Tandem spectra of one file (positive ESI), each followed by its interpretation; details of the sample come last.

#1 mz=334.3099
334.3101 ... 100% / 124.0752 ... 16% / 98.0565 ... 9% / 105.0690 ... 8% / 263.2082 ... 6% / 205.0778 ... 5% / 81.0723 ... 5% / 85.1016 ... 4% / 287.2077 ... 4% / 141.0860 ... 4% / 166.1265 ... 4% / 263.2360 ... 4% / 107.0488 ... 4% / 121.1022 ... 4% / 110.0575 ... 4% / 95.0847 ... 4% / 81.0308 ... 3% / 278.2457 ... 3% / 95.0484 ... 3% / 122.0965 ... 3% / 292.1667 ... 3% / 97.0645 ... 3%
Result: The ion is C22H40NO+. Eluted at 7.7 min.

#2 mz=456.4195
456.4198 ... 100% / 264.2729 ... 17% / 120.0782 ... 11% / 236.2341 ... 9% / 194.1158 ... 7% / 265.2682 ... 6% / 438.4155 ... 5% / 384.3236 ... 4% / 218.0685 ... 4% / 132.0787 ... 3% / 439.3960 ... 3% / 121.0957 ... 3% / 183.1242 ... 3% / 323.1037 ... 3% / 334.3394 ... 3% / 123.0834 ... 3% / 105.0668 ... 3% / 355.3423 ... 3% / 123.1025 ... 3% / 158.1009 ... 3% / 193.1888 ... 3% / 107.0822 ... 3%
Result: Ion formula probably C31H54NO+. This scan alone may not settle the call. Eluted at 7.8 min.

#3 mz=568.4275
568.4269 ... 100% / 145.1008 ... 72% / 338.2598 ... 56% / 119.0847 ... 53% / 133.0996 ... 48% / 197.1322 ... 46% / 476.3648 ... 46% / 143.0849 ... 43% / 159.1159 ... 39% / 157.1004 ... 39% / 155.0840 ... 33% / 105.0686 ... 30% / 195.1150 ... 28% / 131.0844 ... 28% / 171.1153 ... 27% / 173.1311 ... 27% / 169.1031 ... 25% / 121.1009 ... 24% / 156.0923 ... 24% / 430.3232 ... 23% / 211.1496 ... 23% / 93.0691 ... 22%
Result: Low-mass fragments fit 173.1311 C13H17+, 159.1159 C12H15+, 157.1004 C12H13+, 145.1008 C11H13+, 143.0849 C11H11+, 131.0844 C10H11+, 121.1009 C9H13+, 119.0847 C9H11+, 93.0691 C7H9+. Eluted at 7.8 min.

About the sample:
Organism or sample type: Homo sapiens
MS platform: maXis
Method: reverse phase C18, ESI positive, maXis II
Clinical group: healthy
Material: feces
Extract: methanol-water (1:1)
Title: twin study
